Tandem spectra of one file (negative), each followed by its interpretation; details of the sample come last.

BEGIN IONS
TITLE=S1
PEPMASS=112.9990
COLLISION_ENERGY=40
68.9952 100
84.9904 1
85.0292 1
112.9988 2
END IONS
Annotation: Composition C3HN2O3-; not identified further. Much of the strong signal is not assigned to this ion. The spectrum may be mixed. Eluted at 180 s.

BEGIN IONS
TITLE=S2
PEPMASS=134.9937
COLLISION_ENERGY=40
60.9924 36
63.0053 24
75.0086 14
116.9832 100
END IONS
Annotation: Tentative composition C3H3O6-. Estimated probability 0.51. Eluted at 179 s.
Fragment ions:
  m/z 116.9832 C3HO5- (loss of H2O)
  m/z 60.9924 CHO3- (loss of C2H2O3)

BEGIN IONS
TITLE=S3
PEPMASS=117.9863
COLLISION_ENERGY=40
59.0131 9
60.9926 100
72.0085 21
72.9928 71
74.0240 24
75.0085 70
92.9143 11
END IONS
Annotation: Ion C3HO5-, likely [M-H]- of C3H2O5; structure open. Class: Carboxylic acids and derivatives. The selected precursor is its M+1 isotope peak. Estimated probability 0.73. Eluted at 174 s.

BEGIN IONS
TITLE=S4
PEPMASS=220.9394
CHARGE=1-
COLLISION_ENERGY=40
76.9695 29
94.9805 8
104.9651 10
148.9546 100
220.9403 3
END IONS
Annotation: Likely inorganic or metal-containing ion. Estimated probability 0.80. Eluted at 175 s.

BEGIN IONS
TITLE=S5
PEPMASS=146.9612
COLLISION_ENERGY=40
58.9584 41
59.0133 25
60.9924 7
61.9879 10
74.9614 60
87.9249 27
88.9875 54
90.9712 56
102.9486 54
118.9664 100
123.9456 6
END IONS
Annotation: Likely inorganic or metal-containing ion. Estimated probability 0.80. The spectrum may be mixed. Eluted at 178 s.

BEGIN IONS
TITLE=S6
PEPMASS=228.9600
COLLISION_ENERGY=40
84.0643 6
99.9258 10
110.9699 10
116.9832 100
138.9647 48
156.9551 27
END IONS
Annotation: Likely inorganic or metal-containing ion. Estimated probability 0.80. Eluted at 179 s.

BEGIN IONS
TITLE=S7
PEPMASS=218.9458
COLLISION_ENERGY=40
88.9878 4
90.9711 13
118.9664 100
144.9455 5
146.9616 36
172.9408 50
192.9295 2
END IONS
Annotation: Likely inorganic or metal-containing ion. Estimated probability 0.80. Eluted at 182 s.

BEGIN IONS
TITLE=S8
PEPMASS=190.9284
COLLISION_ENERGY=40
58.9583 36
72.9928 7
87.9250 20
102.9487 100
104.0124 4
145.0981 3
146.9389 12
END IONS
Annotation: Likely inorganic or metal-containing ion. Estimated probability 0.80. Eluted at 179 s.

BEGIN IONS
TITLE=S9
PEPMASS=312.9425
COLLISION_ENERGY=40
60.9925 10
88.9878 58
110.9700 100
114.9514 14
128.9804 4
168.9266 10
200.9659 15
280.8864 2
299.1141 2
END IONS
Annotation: Likely inorganic or metal-containing ion. Estimated probability 0.80. Eluted at 175 s.

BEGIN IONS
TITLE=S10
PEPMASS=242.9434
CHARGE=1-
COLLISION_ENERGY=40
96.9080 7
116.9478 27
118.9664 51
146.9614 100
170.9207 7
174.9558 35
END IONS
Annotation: Likely inorganic or metal-containing ion. Estimated probability 0.80. Eluted at 180 s.

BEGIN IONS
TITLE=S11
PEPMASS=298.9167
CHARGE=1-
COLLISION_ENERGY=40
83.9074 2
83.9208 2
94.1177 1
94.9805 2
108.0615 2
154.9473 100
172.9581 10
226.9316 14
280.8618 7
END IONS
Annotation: Likely inorganic or metal-containing ion. Estimated probability 0.80. Eluted at 182 s.

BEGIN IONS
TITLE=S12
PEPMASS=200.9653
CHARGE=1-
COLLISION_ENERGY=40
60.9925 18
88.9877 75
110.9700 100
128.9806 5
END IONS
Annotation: Likely inorganic or metal-containing ion. Estimated probability 0.80. Eluted at 181 s.

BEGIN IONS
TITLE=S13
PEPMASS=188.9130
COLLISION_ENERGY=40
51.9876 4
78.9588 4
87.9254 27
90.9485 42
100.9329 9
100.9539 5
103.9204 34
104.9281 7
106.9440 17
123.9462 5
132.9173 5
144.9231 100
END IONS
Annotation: Likely inorganic or metal-containing ion. Estimated probability 0.80. Eluted at 181 s.

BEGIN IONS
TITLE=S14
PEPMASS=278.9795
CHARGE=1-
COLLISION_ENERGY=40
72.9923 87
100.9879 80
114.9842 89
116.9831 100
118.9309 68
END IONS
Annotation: Likely inorganic or metal-containing ion. Estimated probability 0.80. Eluted at 174 s.

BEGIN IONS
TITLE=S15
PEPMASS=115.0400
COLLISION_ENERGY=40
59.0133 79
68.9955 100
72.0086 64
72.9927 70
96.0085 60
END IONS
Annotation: Composition C5H7O3-; not identified further. Much of the strong signal is not assigned to this ion. Eluted at 174 s.

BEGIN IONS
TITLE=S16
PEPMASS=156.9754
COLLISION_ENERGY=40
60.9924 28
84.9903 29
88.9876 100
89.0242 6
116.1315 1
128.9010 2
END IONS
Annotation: Likely magnesium adduct ion: MgC5H2O3Na-. Estimated probability 0.51. Eluted at 179 s.

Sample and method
Organism or sample type: Canis lupus familiaris
MS platform: Thermo Q Exactive Orbitrap
Material: serum
Sample: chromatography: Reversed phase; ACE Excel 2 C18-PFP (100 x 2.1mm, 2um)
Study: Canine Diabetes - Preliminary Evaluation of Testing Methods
